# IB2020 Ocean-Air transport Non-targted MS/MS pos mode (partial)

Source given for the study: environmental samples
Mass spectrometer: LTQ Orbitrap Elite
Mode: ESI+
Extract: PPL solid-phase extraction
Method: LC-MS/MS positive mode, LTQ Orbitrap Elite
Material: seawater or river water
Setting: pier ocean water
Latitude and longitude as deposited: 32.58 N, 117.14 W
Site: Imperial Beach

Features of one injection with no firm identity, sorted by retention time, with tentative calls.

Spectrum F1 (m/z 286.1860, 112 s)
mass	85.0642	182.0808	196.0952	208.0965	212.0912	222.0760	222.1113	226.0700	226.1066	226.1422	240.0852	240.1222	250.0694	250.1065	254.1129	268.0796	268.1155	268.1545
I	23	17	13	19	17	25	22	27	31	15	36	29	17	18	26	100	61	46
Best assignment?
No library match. No confident formula. By mass alone: 85.0642 C5H9O+.

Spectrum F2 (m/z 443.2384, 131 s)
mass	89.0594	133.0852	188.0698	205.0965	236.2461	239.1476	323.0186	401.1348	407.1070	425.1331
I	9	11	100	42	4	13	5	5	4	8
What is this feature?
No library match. Ranked ion formulas (unconfirmed): C21H35N2O8+ (score 0.19, explains 51%). By mass alone: 89.0594 C4H9O2+.

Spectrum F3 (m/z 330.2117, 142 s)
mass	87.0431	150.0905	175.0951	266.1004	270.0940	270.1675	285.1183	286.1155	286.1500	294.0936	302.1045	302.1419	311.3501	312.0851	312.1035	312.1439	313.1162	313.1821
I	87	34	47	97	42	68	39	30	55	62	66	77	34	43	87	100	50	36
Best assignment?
Best ion formula, uncertain: C13H32NO8+. This ion alone may not settle the call.

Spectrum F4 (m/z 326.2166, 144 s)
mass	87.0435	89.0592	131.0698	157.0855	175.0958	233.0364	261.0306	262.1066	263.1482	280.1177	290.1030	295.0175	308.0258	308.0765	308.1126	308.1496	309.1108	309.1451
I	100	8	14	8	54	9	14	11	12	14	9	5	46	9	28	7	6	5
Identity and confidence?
C14H32NO7+; most likely C14H28O7 as [M+NH4]+. No structure assigned. (p = 0.75).
Possible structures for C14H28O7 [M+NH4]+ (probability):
CCOCCOCCOCCOCCOCCOC(C)=O (0.11)
C=COCCOCCOCCOCCOCCOCCO (0.05)
none of these (0.84)
Assigned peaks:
263.1482: C12H23O6+ (C2H9NO lost)
175.0958: C8H15O4+
157.0855: C8H13O3+
131.0698: C6H11O3+
89.0592: C4H9O2+
87.0435: C4H7O2+

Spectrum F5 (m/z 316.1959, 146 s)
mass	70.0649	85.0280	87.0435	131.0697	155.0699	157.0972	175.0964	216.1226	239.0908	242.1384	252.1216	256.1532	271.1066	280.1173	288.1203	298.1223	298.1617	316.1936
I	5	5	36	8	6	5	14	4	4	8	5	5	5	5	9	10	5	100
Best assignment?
Best ion formula, uncertain: C12H30NO8+. This ion alone may not settle the call.

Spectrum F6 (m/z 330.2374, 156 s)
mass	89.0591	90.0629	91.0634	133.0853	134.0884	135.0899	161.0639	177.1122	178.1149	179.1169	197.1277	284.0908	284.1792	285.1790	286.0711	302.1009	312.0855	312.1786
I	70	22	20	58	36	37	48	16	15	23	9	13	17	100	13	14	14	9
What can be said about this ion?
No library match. No confident formula. Mass differences fit C2H7N to 285.1790. By mass alone: 89.0591 C4H9O2+. Often a marker: 89.0591 (polyethylene glycol unit); isomers are possible.

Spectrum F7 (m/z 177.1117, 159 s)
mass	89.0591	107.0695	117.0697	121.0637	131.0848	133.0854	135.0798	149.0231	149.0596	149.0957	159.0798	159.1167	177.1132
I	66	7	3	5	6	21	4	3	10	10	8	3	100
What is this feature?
The ion at 89.0591 would be the monomer if this is a proton-bound dimer. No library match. Ranked ion formulas (unconfirmed): C8H17O4+ (score 0.58, explains 42%). The first would be C8H16O4 as [M+H]+. Assuming C8H17O4+: assigned ions: 107.0695 C4H11O3+, 89.0591 C4H9O2+.

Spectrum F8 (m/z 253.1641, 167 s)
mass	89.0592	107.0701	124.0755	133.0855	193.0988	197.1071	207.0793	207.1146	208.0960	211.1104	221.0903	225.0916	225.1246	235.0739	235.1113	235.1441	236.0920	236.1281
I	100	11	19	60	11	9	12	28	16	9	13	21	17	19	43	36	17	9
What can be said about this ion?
C11H25O6+; most likely C11H24O6 as [M+H]+. No structure assigned.

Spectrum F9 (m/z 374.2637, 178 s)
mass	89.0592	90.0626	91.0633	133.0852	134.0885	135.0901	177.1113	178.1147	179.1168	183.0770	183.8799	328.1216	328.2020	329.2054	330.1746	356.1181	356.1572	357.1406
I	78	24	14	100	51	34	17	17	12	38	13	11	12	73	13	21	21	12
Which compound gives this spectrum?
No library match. No confident formula. Mass differences fit C2H7N to 329.2054. By mass alone: 89.0592 C4H9O2+. Often a marker: 89.0592 (polyethylene glycol unit); isomers are possible.

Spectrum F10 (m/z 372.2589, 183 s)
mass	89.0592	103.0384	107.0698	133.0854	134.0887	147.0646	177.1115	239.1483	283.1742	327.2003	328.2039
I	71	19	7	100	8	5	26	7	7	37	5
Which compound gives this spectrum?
C16H38NO8+; most likely C16H34O8 as [M+NH4]+. No structure assigned. (p = 0.86).
Possible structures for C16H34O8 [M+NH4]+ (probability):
CCOCCOCCOCCOCCOCCOCCOCCO (0.30)
CCC(O)COCCOCCOCCOCCOCCOCCO (0.05)
none of these (0.65)
Assigned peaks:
327.2003: C14H31O8+ (C2H7N lost)
283.1742: C12H27O7+ (C4H11NO lost)
239.1483: C10H23O6+
177.1115: C8H17O4+
147.0646: C6H11O4+
107.0698: C4H11O3+
103.0384: C4H7O3+
89.0592: C4H9O2+

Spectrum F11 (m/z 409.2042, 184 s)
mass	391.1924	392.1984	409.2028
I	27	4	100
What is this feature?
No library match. Ranked ion formulas (unconfirmed): C25H30ClN2O+ (score 0.39, explains 70%). Mass differences fit H2O to 391.1924.

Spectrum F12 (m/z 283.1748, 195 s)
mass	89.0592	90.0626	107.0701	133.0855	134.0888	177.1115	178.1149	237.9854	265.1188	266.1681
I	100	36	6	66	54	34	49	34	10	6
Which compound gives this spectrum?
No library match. No confident formula. By mass alone: 107.0701 C4H11O3+, 89.0592 C4H9O2+. Often a marker: 89.0592 (polyethylene glycol unit); isomers are possible.

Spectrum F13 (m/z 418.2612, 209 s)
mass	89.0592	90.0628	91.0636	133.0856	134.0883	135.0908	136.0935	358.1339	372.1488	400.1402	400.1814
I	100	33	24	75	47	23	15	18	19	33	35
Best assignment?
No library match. No confident formula. By mass alone: 89.0592 C4H9O2+. Often a marker: 89.0592 (polyethylene glycol unit); isomers are possible.

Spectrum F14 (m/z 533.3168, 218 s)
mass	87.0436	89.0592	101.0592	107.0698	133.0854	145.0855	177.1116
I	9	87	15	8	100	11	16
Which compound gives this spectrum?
Tentatively OCCOCCOCCOCC(COCCOCCO)(COCCOCCO)COCCOCCO or a related isomer (C23H48O13, [M+H]+). (p = 0.50).
Assigned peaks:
177.1116: C8H17O4+
145.0855: C7H13O3+
107.0698: C4H11O3+
101.0592: C5H9O2+
89.0592: C4H9O2+
87.0436: C4H7O2+

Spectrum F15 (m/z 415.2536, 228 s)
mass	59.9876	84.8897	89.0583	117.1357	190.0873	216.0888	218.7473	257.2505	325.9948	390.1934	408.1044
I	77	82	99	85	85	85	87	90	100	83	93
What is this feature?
The ion is C18H39O10+. This scan alone may not settle the call.

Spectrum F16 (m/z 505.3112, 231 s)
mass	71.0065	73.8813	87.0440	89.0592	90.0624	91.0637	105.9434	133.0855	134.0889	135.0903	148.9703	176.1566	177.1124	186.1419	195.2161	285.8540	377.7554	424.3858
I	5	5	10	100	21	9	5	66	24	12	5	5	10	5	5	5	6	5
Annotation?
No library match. Ranked ion formulas (unconfirmed): C24H45N2O9+ (score 0.08, explains 35%). By mass alone: 89.0592 C4H9O2+, 87.0440 C4H7O2+. Often a marker: 89.0592 (polyethylene glycol unit); isomers are possible.

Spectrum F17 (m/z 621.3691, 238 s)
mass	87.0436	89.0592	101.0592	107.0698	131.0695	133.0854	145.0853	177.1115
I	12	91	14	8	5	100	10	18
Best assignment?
Best ion formula, uncertain: C27H57O15+. (p = 0.89).
Assigned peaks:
177.1115: C8H17O4+
145.0853: C7H13O3+
131.0695: C6H11O3+
107.0698: C4H11O3+
101.0592: C5H9O2+
89.0592: C4H9O2+
87.0436: C4H7O2+

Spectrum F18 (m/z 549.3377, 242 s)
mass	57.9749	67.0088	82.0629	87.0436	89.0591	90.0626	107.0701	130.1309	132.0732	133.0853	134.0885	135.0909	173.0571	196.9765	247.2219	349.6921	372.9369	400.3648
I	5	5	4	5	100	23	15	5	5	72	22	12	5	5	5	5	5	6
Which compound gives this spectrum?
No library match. No confident formula. By mass alone: 135.0909 C8H11N2+, 107.0701 C4H11O3+, 89.0591 C4H9O2+, 87.0436 C4H7O2+. Often a marker: 89.0591 (polyethylene glycol unit); isomers are possible.

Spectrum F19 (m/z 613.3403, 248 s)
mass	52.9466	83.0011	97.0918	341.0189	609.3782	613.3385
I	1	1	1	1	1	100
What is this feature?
The ion is C26H54NaO14+. This ion alone may not settle the call.

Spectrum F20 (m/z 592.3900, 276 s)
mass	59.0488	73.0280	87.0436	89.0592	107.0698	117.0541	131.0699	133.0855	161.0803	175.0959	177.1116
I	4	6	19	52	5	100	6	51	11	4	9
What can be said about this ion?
Tentatively OCCOCCOCCOCCOCCOCCCCOCCOCCOCCOCCOCCOCCO or a related isomer (C26H54O13, [M+NH4]+). Likely class: Organooxygen compounds. (p = 0.51).
Assigned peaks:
177.1116: C8H17O4+
175.0959: C8H15O4+
161.0803: C7H13O4+
131.0699: C6H11O3+
117.0541: C5H9O3+
107.0698: C4H11O3+
89.0592: C4H9O2+
87.0436: C4H7O2+
73.0280: C3H5O2+
59.0488: C3H7O+

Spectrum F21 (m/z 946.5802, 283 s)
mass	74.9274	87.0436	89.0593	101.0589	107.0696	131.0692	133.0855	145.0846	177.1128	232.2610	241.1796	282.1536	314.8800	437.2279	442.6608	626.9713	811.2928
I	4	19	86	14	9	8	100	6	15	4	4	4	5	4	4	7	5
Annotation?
C41H88NO22+; most likely C41H84O22 as [M+NH4]+. No structure assigned. (p = 0.72).
Assigned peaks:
282.1536: C11H24NO7+
241.1796: C14H25O3+
145.0846: C7H13O3+
131.0692: C6H11O3+
107.0696: C4H11O3+
101.0589: C5H9O2+
89.0593: C4H9O2+
87.0436: C4H7O2+

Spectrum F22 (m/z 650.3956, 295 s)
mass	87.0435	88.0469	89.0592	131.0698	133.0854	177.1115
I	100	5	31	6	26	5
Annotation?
Likely CC(=O)OCCOCCOCCOCCOCCOCCOCCOCCOCCOCCOCCOCCOCCO (C28H56O15, [M+NH4]+). Likely class: Carboxylic acids and derivatives. (p = 0.75).
Possible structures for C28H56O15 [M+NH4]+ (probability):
CC(=O)OCCOCCOCCOCCOCCOCCOCCOCCOCCOCCOCCOCCOCCO (0.75)
none of these (0.25)
Assigned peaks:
177.1115: C8H17O4+
131.0698: C6H11O3+
89.0592: C4H9O2+
87.0435: C4H7O2+

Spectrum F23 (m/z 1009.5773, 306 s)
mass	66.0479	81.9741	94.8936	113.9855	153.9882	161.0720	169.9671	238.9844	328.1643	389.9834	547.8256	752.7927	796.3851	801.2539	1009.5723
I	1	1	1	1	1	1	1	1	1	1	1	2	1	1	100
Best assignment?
Best ion formula, uncertain: C44H90NaO23+. This ion alone may not settle the call.

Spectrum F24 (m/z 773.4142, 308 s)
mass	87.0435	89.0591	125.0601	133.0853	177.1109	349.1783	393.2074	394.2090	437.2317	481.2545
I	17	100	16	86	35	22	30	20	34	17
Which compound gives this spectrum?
C33H66NaO18+; most likely C33H66O18 as [M+Na]+. No structure assigned. This ion alone may not settle the call. (p = 0.80).
Assigned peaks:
393.2074: C16H34NaO9+
349.1783: C23H25O3+
177.1109: C8H17O4+
89.0591: C4H9O2+
87.0435: C4H7O2+

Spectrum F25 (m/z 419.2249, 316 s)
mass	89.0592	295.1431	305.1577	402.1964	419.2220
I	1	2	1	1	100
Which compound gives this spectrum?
The ion is C18H36NaO9+. This ion alone may not settle the call.
